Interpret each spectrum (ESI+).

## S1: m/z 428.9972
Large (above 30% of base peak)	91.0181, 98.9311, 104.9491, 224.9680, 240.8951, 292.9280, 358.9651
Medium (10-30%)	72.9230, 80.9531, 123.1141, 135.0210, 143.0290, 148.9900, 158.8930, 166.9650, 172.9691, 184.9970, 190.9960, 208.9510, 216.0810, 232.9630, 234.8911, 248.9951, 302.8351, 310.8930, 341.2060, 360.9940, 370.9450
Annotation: Reads as inorganic or metal-containing ion. (p = 0.65). RT 6.9 min.

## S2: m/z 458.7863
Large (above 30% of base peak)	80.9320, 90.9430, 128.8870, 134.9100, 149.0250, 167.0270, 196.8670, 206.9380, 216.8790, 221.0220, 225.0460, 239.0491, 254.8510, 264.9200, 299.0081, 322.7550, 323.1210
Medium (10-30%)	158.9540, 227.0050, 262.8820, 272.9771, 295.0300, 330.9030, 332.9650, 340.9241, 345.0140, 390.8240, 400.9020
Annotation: Reads as inorganic or metal-containing ion. (p = 0.65). RT 6.9 min.

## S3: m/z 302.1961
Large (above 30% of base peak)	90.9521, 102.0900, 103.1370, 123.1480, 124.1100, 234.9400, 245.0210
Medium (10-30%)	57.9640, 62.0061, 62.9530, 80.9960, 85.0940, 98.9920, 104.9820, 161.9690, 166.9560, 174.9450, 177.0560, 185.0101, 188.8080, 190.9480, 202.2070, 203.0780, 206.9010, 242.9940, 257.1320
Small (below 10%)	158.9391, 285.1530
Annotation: Ion formula probably C15H28NO5+. Much of the strong signal is not assigned to this ion. RT 6.9 min.

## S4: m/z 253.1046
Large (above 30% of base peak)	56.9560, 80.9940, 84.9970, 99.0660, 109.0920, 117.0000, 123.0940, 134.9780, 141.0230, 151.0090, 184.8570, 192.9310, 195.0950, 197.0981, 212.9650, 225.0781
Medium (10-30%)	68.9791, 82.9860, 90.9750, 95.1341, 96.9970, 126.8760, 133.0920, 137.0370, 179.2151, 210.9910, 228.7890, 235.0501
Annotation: Ion formula probably C9H13N6O3+. This scan alone may not settle the call. Much of the strong signal is not assigned to this ion. RT 6.9 min.

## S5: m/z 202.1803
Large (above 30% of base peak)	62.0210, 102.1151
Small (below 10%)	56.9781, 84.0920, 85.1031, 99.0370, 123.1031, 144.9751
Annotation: Ion formula probably C11H24NO2+. Much of the strong signal is not assigned to this ion. RT 6.9 min.

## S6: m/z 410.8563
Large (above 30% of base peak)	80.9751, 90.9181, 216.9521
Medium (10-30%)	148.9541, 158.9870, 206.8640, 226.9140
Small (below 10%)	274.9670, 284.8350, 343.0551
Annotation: Reads as inorganic or metal-containing ion. (p = 0.65). RT 6.9 min.

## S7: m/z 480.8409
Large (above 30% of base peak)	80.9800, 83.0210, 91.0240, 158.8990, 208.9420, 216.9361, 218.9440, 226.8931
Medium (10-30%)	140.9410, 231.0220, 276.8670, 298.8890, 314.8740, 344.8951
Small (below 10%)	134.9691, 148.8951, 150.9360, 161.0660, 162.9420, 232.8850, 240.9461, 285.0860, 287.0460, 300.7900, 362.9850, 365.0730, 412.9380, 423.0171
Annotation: Reads as inorganic or metal-containing ion. (p = 0.65). RT 6.9 min.

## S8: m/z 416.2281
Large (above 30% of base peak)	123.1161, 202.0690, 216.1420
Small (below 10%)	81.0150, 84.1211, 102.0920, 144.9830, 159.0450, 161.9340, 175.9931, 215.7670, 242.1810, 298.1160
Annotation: The ion is C20H34NO8+. This scan alone may not settle the call. RT 6.9 min.

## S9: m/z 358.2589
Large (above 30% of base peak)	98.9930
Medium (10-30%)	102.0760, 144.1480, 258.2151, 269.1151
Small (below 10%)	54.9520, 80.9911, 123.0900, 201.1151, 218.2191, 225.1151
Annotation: Ion formula probably C19H36NO5+. This scan alone may not settle the call. Much of the strong signal is not assigned to this ion. RT 6.9 min.

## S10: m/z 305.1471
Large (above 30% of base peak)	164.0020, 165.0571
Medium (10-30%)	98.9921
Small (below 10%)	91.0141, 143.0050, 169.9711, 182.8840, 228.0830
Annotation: The ion is C14H22N2NaO4+. This scan alone may not settle the call. (p = 0.95). RT 6.9 min.

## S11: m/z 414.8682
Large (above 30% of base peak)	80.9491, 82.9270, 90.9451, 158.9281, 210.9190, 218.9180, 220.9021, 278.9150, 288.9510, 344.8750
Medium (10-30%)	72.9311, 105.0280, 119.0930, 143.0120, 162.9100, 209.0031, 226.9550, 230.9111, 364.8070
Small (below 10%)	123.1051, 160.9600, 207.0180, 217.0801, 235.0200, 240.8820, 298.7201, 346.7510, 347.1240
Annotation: Reads as inorganic or metal-containing ion. (p = 0.65). RT 6.9 min.

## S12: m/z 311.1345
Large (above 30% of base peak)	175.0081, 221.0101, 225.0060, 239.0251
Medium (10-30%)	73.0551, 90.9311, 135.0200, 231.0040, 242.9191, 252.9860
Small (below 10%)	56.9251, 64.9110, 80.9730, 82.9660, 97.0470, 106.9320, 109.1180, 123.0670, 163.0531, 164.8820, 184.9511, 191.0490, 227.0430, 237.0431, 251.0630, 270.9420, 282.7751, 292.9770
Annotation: Reads as siloxane background ion. This scan alone may not settle the call. (p = 0.93). RT 6.9 min.

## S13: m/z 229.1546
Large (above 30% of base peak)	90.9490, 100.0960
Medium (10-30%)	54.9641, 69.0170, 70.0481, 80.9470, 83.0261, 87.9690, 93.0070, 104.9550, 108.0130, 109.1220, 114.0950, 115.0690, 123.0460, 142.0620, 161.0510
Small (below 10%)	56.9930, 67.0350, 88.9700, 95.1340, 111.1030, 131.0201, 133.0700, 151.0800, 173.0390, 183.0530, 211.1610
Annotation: Ion formula probably C11H21N2O3+. This scan alone may not settle the call. RT 6.9 min.

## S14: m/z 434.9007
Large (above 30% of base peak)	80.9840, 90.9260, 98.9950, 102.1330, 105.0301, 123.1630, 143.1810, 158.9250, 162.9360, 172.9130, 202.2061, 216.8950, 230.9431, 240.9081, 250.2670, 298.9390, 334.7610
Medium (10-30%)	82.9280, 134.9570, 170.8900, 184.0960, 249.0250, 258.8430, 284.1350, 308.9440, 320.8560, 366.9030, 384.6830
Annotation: Reads as inorganic or metal-containing ion. (p = 0.65). RT 6.9 min.

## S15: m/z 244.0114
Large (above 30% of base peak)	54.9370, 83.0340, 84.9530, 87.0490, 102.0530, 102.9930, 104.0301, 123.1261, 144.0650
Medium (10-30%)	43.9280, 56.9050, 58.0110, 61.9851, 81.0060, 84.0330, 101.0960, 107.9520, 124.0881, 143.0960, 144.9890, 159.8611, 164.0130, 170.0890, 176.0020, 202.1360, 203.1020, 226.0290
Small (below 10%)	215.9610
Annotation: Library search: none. No confident formula. Precursor loses C2H8NO4P to 102.9930. RT 6.9 min.

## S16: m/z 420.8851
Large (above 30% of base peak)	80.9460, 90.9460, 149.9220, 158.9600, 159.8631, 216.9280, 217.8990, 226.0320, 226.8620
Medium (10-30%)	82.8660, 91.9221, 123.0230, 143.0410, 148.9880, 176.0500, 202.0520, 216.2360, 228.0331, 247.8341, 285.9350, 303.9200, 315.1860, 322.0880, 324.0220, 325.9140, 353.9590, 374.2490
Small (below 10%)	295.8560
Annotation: Reads as inorganic or metal-containing ion. This scan alone may not settle the call. (p = 0.78). RT 6.9 min.

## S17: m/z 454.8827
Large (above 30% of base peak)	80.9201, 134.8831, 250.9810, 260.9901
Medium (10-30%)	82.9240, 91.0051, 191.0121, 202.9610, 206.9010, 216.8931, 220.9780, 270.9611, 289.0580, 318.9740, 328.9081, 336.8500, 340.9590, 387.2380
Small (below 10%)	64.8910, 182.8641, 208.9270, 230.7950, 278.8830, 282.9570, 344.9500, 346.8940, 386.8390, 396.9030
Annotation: Reads as inorganic or metal-containing ion. (p = 0.65). RT 6.9 min.

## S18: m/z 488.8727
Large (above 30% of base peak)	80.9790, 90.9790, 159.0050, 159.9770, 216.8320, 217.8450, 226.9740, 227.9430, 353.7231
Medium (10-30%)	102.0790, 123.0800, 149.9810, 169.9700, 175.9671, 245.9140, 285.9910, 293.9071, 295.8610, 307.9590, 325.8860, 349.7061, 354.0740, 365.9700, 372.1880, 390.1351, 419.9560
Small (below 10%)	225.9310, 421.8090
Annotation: Reads as inorganic or metal-containing ion. (p = 0.65). RT 6.9 min.

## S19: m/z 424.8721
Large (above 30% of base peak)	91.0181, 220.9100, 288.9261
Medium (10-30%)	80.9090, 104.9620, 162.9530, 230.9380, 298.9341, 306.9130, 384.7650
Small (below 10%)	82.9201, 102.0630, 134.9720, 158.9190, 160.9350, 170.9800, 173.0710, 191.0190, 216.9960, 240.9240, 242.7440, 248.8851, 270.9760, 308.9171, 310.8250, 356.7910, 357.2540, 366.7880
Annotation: Reads as inorganic or metal-containing ion. (p = 0.65). RT 6.9 min.

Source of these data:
Organism or sample type: Homo sapiens
Mass spectrometer: Orbitrap Eclipse
Preparation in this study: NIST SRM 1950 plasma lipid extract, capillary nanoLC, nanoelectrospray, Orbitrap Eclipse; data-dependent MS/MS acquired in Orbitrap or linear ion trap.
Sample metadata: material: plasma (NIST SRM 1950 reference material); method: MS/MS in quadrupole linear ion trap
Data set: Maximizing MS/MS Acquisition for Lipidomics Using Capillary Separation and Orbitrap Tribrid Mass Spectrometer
